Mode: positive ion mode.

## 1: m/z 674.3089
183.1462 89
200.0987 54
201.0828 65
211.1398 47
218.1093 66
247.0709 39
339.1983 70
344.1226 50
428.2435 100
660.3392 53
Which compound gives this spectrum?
Unknown. Elutes at 183 s.

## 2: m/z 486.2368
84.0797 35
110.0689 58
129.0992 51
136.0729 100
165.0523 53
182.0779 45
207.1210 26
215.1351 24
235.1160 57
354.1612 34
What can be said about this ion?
Fragments with one fitting formula: 84.0797 C5H10N+. Possible markers: 84.0797 (lysine or pipecolate immonium). Elutes at 185 s.

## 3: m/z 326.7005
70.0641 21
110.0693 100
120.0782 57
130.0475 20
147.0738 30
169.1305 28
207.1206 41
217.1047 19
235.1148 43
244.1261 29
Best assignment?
Fragments with one fitting formula: 70.0641 C4H8N+. Possible markers: 70.0641 (proline immonium). Elutes at 187 s.

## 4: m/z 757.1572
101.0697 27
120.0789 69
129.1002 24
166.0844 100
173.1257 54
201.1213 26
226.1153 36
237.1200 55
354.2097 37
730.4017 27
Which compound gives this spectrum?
Fragments with one fitting formula: 101.0697 C4H9N2O+. Elutes at 226 s.

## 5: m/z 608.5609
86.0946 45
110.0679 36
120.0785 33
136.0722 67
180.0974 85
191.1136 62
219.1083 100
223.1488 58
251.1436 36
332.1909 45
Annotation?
No confident match or formula. Elutes at 270 s.

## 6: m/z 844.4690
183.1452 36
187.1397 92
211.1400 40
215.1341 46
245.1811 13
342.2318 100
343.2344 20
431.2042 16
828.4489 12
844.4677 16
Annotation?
Unknown. Elutes at 279 s.

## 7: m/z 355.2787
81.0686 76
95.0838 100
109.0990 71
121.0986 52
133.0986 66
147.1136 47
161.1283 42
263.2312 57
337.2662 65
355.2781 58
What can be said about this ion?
Precursor loses H2O to 337.2662. Elutes at 376 s.

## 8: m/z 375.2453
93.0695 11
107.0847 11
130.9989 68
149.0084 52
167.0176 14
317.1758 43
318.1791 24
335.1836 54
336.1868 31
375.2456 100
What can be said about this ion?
Fragments with one fitting formula: 107.0847 C8H11+, 93.0695 C7H9+. Elutes at 430 s.

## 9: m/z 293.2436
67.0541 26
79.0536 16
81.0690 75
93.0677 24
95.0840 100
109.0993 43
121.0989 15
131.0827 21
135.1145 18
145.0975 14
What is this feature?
Fragments with one fitting formula: 81.0690 C6H9+, 79.0536 C6H7+, 67.0541 C5H7+. Elutes at 451 s.

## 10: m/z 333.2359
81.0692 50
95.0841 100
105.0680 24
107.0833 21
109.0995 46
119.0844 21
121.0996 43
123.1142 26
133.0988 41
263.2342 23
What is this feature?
Fragments with one fitting formula: 119.0844 C9H11+, 81.0692 C6H9+. Elutes at 452 s.

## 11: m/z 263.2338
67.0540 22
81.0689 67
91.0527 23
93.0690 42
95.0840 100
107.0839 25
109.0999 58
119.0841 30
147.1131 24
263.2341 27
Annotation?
Ranked ion formulas (unconfirmed): C13H31N2O3+ 0.09. Elutes at 460 s.

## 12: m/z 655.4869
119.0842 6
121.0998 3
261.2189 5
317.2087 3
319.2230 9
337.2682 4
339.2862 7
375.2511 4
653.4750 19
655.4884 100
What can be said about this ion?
Best ion formula, uncertain: C39H68NaO6+. Elutes at 596 s.
Peak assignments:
- 119.0842 = C9H11+
- 121.0998 = C9H13+
- 337.2682 = C19H38NaO3+
- 655.4884 = precursor

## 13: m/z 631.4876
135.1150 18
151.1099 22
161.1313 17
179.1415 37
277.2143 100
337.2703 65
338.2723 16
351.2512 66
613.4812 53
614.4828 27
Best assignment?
Best ion formula, uncertain: C39H67O6+. Elutes at 602 s.
Peak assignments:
- 135.1150 = C10H15+
- 151.1099 = C10H15O+
- 161.1313 = C12H17+
- 179.1415 = C12H19O+
- 277.2143 = C18H29O2+
- 337.2703 = C21H37O3+
- 351.2512 = C21H35O4+
- 613.4812 = C39H65O5+
- 614.4828 = C39H66O5+•

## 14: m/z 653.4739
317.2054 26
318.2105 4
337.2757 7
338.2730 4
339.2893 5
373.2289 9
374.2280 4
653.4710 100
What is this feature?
Best ion formula, uncertain: C39H66NaO6+. Elutes at 603 s.
Peak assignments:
- 317.2054 = C18H30NaO3+
- 339.2893 = C21H39O3+
- 653.4710 = precursor

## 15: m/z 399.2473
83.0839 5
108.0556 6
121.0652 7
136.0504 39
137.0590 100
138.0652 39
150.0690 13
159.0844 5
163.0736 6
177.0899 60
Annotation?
Fragments with one fitting formula: 121.0652 C8H9O+, 83.0839 C6H11+. Elutes at 607 s.

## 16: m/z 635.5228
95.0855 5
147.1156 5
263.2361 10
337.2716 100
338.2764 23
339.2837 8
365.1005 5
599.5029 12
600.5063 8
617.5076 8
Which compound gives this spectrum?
Best ion formula, uncertain: C39H71O6+. Elutes at 610 s.
Peak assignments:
- 95.0855 = C7H11+
- 147.1156 = C11H15+
- 263.2361 = C18H31O+
- 337.2716 = C21H37O3+
- 599.5029 = C39H67O4+
- 617.5076 = C39H69O5+

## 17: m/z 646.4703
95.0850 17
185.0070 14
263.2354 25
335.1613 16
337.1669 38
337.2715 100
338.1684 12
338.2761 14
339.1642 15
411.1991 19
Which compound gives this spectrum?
Fragments with one fitting formula: 95.0850 C7H11+. Elutes at 669 s.

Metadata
Organism or sample type: Mus musculus
Mass spectrometer: impact
Study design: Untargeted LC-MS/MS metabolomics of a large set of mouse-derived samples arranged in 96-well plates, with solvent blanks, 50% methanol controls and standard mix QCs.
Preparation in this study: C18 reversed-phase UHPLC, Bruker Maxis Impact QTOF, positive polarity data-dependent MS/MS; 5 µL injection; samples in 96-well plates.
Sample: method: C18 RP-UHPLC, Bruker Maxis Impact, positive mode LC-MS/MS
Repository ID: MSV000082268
